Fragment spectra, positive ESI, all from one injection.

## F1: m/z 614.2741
- pico 130.052 intens. 32.2
- pico 145.061 intens. 74.9 C5H9N2O3+
- pico 177.033 intens. 46.6
- pico 179.051 intens. 29.6 C8H9N3S+•
- pico 181.061 intens. 59.8 C8H9N2O3+
- pico 256.097 intens. 29.7
- pico 322.076 intens. 26.6
- pico 381.155 intens. 24.5 C19H25O8+
- pico 449.211 intens. 100.0
- pico 450.222 intens. 31.0
- pico 451.230 intens. 29.2 C19H35N2O10+
- pico 467.221 intens. 65.0 C23H35N2O6S+
- pico 468.232 intens. 25.2
- pico 469.243 intens. 28.4 C24H37O9+
Assignment: Tentative composition C28H44N3O10S+. This scan alone may not settle the call. Confidence 0.75. Retention 3.6 min.

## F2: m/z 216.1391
- pico 95.049 intens. 38.1 C6H7O+
- pico 105.070 intens. 44.2 C8H9+
- pico 106.074 intens. 2.8
- pico 111.045 intens. 2.1
- pico 133.102 intens. 3.4
- pico 155.072 intens. 8.1
- pico 157.026 intens. 19.3
- pico 159.023 intens. 6.7
- pico 160.025 intens. 3.3
- pico 173.082 intens. 3.4
- pico 176.974 intens. 10.0
- pico 189.094 intens. 10.1
- pico 194.985 intens. 2.0
- pico 216.139 intens. 100.0 C14H18NO+ (precursor)
Assignment: Tentative composition C14H18NO+. Confidence 0.69. Retention 3.4 min.

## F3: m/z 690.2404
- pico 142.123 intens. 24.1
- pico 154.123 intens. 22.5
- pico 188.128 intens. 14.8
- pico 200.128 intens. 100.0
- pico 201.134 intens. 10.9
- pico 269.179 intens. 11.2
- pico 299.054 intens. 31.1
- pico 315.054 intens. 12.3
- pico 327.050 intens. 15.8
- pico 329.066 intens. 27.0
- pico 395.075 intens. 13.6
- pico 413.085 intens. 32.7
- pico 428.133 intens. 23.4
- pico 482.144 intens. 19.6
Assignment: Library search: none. Ranked ion formulas (unconfirmed): C33H40NO15+, score 0.47. Fragments with one fitting formula: 154.123 C9H16NO+, 142.123 C8H16NO+. Retention 3.6 min.

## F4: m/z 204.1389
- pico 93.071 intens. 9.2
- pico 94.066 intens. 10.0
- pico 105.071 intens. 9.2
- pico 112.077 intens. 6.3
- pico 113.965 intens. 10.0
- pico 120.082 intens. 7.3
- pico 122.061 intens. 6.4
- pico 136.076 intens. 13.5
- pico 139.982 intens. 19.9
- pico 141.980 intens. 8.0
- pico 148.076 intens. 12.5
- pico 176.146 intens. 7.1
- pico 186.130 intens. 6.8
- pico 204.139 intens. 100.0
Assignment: Tentative composition C13H18NO+. This ion alone may not settle the call. Retention 3.5 min.

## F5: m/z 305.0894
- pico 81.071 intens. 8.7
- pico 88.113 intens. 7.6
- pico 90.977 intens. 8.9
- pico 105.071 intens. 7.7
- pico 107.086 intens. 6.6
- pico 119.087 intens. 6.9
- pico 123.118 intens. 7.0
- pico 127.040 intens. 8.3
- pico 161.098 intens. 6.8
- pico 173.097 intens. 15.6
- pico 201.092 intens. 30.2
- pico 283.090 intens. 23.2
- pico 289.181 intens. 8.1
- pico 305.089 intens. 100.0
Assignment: Tentatively bendazac, O=C(O)COc1nn(Cc2ccccc2)c2ccccc12 (C16H14N2O3, [M+Na]+). Retention 3.6 min.

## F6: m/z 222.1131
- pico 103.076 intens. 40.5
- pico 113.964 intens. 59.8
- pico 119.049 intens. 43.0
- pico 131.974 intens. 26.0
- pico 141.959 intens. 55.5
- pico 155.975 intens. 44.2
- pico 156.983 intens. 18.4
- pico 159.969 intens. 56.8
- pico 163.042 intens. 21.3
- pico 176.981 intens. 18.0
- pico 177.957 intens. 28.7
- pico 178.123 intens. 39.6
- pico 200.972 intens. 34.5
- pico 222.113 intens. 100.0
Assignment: Tentative composition C12H16NO3+. This scan alone may not settle the call. Much of the strong signal is not assigned to this ion. Retention 3.5 min.

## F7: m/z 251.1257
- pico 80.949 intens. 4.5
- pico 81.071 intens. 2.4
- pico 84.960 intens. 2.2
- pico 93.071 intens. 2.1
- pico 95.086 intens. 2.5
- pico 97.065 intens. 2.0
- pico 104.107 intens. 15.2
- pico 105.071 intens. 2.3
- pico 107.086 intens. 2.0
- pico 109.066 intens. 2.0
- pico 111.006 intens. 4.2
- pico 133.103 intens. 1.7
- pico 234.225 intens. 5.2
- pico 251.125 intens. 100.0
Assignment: Ion formula C12H20NaO4+; adduct and structure open. This ion alone may not settle the call. Retention 3.7 min.

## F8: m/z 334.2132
- pico 212.107 intens. 3.6
- pico 228.093 intens. 8.4
- pico 229.097 intens. 9.4
- pico 229.133 intens. 12.3 C14H17N2O+
- pico 242.105 intens. 11.2
- pico 257.128 intens. 100.0 C15H17N2O2+ (loss of C3H11NO)
- pico 258.132 intens. 22.6
Assignment: Tentative composition C18H28N3O3+. Confidence 0.80. Retention 3.6 min.

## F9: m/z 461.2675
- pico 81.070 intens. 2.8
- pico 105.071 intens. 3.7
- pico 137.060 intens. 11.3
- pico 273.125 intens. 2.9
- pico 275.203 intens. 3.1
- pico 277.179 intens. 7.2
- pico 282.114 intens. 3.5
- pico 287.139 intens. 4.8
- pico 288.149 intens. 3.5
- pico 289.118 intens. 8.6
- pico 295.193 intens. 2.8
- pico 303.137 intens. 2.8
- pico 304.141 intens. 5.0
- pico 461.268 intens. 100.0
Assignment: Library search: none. Formula: undetermined. Fragments with one fitting formula: 105.071 C8H9+, 81.070 C6H9+. Retention 3.6 min.

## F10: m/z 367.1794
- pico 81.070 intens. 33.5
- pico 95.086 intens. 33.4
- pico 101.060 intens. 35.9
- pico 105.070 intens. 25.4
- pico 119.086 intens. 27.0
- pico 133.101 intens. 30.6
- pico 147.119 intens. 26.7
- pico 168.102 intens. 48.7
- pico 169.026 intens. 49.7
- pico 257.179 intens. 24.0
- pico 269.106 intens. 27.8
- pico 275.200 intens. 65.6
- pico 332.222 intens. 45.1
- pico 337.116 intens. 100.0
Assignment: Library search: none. Formula: undetermined. Fragments with one fitting formula: 133.101 C10H13+, 119.086 C9H11+, 105.070 C8H9+, 95.086 C7H11+, 81.070 C6H9+. Retention 3.6 min.

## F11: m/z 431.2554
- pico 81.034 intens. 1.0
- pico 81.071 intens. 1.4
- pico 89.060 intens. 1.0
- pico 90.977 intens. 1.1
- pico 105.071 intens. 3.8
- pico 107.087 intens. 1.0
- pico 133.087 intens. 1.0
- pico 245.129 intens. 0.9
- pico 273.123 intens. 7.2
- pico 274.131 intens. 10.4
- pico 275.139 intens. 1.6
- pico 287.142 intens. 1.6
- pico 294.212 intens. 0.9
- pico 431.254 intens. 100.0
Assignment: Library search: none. Formula: undetermined. Fragments with one fitting formula: 89.060 C4H9O2+, 81.071 C6H9+, 81.034 C5H5O+. Retention 3.5 min.

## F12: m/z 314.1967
- pico 122.060 intens. 6.7 C7H8NO+
- pico 136.077 intens. 3.4
- pico 193.122 intens. 22.6 C12H17O2+
- pico 232.133 intens. 4.7 C14H18NO2+ (loss of C2H10O3)
- pico 232.928 intens. 4.8
- pico 250.144 intens. 34.7 C14H20NO3+ (loss of C2H8O2)
- pico 251.151 intens. 6.4
- pico 264.120 intens. 3.4
- pico 264.159 intens. 100.0 C15H22NO3+ (loss of CH6O2)
- pico 265.162 intens. 22.8
- pico 282.170 intens. 79.1 C15H24NO4+ (loss of CH4O)
- pico 283.173 intens. 17.5
Assignment: Tentative composition C16H28NO5+. Confidence 0.51. Retention 3.7 min.

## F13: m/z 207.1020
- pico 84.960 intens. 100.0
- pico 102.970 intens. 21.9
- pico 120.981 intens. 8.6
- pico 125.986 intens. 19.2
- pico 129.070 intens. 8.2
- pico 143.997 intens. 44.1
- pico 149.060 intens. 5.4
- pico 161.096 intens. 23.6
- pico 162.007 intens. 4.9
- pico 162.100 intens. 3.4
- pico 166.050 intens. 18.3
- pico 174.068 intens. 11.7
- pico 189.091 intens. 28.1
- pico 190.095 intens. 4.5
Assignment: Tentative composition C12H15O3+. Much of the strong signal is not assigned to this ion. Retention 3.7 min.

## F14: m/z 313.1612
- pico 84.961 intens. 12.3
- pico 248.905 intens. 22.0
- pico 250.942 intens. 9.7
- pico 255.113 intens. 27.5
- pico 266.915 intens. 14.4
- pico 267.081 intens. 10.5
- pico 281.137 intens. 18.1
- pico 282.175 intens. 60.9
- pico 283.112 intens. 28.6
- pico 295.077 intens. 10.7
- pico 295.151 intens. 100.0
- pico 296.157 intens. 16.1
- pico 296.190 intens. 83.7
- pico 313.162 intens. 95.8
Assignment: Tentative composition C14H26NaO6+. This scan alone may not settle the call. Much of the strong signal is not assigned to this ion. Retention 3.6 min.

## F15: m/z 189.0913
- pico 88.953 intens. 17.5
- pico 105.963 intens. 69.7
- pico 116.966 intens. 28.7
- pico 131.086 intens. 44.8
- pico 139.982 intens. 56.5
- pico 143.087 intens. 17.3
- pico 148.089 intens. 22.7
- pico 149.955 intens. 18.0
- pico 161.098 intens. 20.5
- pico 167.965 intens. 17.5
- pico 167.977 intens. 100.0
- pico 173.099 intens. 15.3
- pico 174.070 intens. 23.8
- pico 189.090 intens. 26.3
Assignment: Ion formula C12H13O2+; adduct and structure open. May be an in-source fragment. Much of the strong signal is not assigned to this ion. Retention 3.7 min.

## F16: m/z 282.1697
- pico 84.960 intens. 9.8
- pico 95.086 intens. 8.3 C7H11+
- pico 103.076 intens. 10.0 C5H11O2+
- pico 105.071 intens. 7.5
- pico 109.102 intens. 7.1 C8H13+
- pico 121.102 intens. 7.3 C9H13+
- pico 135.118 intens. 10.1
- pico 151.077 intens. 7.1
- pico 177.093 intens. 6.6
- pico 197.014 intens. 8.8
- pico 250.109 intens. 7.1
- pico 250.143 intens. 34.5 C14H20NO3+ (loss of CH4O)
- pico 264.134 intens. 11.3 C15H20O4+•
- pico 264.159 intens. 100.0 C15H22NO3+ (loss of H2O)
Assignment: Likely formula C15H23NO4 ([M+H]+, ion C15H24NO4+). Confidence 0.90. Retention 3.7 min.
Chance of each structure for C15H23NO4 [M+H]+: ethyl 4-[bis(2-hydroxypropyl)amino]benzoate, CCOC(=O)c1ccc(N(CC(C)O)CC(C)O)cc1 (10%) | CC1CCC2CC(=O)N(C)C3OC4(C)CCC1C23OO4 (6%) | something else (84%)

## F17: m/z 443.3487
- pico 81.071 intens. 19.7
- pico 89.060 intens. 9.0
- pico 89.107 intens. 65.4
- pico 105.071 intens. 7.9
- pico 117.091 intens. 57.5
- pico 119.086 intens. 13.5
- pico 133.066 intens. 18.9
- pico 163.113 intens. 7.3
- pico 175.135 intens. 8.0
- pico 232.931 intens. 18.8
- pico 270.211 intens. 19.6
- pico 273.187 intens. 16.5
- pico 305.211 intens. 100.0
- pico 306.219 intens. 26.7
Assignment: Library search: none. Formula: undetermined. Fragments with one fitting formula: 119.086 C9H11+, 117.091 C6H13O2+, 89.107 C4H13N2+, 89.060 C4H9O2+, 81.071 C6H9+. Retention 3.5 min.

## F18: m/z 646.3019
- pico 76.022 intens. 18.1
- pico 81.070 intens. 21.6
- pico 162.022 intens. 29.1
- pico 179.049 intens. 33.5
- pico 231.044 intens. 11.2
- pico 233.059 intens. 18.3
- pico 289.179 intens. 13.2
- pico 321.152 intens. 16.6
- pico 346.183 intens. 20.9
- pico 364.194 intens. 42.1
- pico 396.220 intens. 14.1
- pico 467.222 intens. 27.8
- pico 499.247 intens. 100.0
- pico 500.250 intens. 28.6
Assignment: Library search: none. Formula: undetermined. Fragments with one fitting formula: 81.070 C6H9+. Retention 3.6 min.

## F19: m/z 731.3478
- pico 76.984 intens. 1.7
- pico 77.061 intens. 1.5
- pico 98.863 intens. 2.2
- pico 147.048 intens. 2.0
- pico 346.781 intens. 2.1
- pico 349.087 intens. 2.1 C24H13O3+
- pico 366.781 intens. 2.4
- pico 457.209 intens. 3.7 C22H33O10+
- pico 569.292 intens. 15.9 C27H46NaO11+
- pico 570.306 intens. 4.2 C29H46O11+•
- pico 731.346 intens. 100.0 C33H56NaO16+ (precursor)
Assignment: Tentative composition C33H56NaO16+. This ion alone may not settle the call. Confidence 0.69. Retention 3.6 min.

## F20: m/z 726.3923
- pico 81.070 intens. 31.7 C6H9+
- pico 93.071 intens. 24.0
- pico 107.087 intens. 23.2
- pico 133.103 intens. 20.3
- pico 149.135 intens. 17.8
- pico 159.119 intens. 26.3
- pico 177.127 intens. 31.7 C12H17O+
- pico 229.147 intens. 20.5 C15H19NO+•
- pico 255.159 intens. 47.9 C14H23O4+
- pico 257.194 intens. 20.2
- pico 269.175 intens. 100.0 C15H25O4+
- pico 275.205 intens. 22.4
- pico 349.239 intens. 64.9 C21H33O4+
- pico 367.247 intens. 31.3 C21H35O5+
Assignment: Tentative composition C33H60NO16+. Confidence 0.59. Retention 3.6 min.

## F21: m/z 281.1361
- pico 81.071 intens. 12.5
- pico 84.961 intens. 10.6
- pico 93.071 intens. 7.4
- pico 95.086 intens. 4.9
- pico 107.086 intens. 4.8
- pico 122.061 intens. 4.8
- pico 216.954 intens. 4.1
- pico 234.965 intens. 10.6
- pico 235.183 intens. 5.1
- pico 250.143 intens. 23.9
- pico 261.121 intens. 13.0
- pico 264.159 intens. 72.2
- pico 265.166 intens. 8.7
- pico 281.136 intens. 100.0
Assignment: Ion formula C13H22NaO5+; adduct and structure open. This scan alone may not settle the call. Retention 3.5 min.

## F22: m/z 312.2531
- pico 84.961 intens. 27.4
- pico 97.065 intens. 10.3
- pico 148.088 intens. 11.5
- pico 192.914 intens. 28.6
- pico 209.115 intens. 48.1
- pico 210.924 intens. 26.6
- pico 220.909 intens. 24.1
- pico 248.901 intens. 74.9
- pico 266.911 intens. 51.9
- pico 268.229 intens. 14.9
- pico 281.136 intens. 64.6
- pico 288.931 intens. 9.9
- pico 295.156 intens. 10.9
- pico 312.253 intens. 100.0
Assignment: Ion formula C18H34NO3+; adduct and structure open. This ion alone may not settle the call. Much of the strong signal is not assigned to this ion. Retention 3.5 min.

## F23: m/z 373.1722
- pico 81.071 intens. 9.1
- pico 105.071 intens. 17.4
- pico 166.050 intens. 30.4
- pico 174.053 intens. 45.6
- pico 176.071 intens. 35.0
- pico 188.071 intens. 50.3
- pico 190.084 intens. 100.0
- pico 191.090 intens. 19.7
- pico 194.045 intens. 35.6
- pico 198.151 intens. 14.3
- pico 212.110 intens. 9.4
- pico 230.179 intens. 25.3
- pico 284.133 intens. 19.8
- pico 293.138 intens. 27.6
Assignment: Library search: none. Formula: undetermined. Fragments with one fitting formula: 105.071 C8H9+, 81.071 C6H9+. Retention 3.5 min.

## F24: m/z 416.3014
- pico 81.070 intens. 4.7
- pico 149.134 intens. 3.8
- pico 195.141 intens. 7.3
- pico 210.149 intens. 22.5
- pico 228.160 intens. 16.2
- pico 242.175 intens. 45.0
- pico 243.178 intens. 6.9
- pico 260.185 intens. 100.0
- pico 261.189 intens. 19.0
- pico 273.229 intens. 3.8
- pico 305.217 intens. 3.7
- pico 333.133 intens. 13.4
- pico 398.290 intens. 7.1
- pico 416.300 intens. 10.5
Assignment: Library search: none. Ranked ion formulas (unconfirmed): C22H42NO6+, score 0.83. If right, neutral C22H41NO6, [M+H]+. Under C22H42NO6+: peaks explained: 398.290 C22H40NO5+, 260.185 C13H26NO4+, 242.175 C13H24NO3+, 228.160 C12H22NO3+, 210.149 C12H20NO2+, 81.070 C6H9+. Retention 3.7 min.

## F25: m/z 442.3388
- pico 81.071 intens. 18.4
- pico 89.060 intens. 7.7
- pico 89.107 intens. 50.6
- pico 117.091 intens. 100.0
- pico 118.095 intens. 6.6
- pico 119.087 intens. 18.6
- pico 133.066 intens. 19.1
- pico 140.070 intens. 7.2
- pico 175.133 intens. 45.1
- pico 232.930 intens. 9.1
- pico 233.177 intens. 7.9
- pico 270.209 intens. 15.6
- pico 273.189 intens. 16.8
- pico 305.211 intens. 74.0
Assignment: Ion formula C21H48NO8+; adduct and structure open. This ion alone may not settle the call. Retention 3.5 min.

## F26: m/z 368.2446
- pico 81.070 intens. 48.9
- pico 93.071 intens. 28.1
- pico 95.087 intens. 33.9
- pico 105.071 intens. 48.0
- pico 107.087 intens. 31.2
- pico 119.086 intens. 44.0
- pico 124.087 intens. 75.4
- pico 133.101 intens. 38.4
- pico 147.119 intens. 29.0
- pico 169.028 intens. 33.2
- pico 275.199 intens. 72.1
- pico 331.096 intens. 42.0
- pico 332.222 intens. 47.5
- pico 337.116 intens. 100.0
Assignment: Ion formula C20H34NO5+; adduct and structure open. Retention 3.6 min.

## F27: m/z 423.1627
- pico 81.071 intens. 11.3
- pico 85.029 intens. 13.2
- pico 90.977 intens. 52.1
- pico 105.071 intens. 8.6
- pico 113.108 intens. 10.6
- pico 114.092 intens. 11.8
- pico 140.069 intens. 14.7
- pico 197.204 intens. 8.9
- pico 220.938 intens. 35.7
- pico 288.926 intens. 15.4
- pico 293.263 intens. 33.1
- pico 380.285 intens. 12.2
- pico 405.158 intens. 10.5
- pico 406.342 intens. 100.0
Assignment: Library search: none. Formula: undetermined. Fragments with one fitting formula: 114.092 C6H12NO+, 113.108 C6H13N2+, 105.071 C8H9+, 85.029 C4H5O2+, 81.071 C6H9+. Retention 3.7 min.

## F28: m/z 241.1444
- pico 79.055 intens. 25.6 C6H7+
- pico 81.071 intens. 26.7 C6H9+
- pico 93.070 intens. 33.7 C7H9+
- pico 95.087 intens. 24.4 C7H11+
- pico 103.076 intens. 100.0 C5H11O2+
- pico 121.101 intens. 46.1 C9H13+
- pico 135.117 intens. 49.5 C10H15+
- pico 145.101 intens. 42.7 C11H13+ (loss of C2H8O4)
- pico 147.102 intens. 26.9 C7H15O3+ (loss of C6H6O)
- pico 163.112 intens. 59.0 C11H15O+ (loss of C2H6O3)
- pico 173.099 intens. 25.7
- pico 191.107 intens. 31.1 C12H15O2+ (loss of CH6O2)
- pico 209.117 intens. 28.9 C12H17O3+ (loss of CH4O)
- pico 227.128 intens. 55.5 C12H19O4+ (loss of CH2)
Assignment: Likely formula C13H20O4 ([M+H]+, ion C13H21O4+). Confidence 0.88. Retention 3.5 min.

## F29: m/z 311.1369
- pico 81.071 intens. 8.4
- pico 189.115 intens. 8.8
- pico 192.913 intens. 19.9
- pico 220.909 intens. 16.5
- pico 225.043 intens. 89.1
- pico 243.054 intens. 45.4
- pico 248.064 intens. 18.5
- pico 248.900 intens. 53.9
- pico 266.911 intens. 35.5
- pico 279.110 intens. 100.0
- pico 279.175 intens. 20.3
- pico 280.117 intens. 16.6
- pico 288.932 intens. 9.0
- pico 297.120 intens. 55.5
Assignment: Ion formula C16H20N2NaO3+; adduct and structure open. This ion alone may not settle the call. Retention 3.6 min.

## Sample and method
Organism: Zea mays with Bacillus subtilis
Instrument: Q-Exactive
Study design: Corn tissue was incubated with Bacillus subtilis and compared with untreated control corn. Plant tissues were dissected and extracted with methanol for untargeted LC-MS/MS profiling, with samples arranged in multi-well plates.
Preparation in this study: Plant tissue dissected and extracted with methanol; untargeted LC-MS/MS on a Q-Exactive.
Extract: methanol
Material: corn plant tissue
Treatment: Bacillus subtilis inoculation
Data set: Corn-Bacillus Interaction V
